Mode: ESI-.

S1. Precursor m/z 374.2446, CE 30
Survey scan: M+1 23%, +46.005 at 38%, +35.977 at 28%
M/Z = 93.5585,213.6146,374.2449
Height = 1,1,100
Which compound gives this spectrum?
Ion formula probably C21H32N3O3-. Another ion of the same compound would help confirm this. Eluted at 39 s.

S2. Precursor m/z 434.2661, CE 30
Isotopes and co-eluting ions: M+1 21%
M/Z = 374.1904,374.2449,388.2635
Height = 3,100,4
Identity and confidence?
Precursor loses C2H4O2 to 374.2449. Formula candidates: C23H36N3O5- 0.66. Eluted at 42 s.

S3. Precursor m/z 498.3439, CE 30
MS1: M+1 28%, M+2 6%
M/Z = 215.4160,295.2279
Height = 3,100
annotation = -,C18H31O3-
Best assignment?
Ion formula probably C27H48NO7-. This scan alone may not settle the call. Estimated probability 0.85. Eluted at 44 s.

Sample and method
Organism: Homo sapiens
Mass spectrometer: Thermo Q Exactive HF hybrid Orbitrap
Sample: time: 6 days; genotype: HADHA knockout; treatment: fatty acid supplementation; method: reversed phase C18, negative mode; mass range: lowmz; material: iPSC-derived cardiomyocytes
Project: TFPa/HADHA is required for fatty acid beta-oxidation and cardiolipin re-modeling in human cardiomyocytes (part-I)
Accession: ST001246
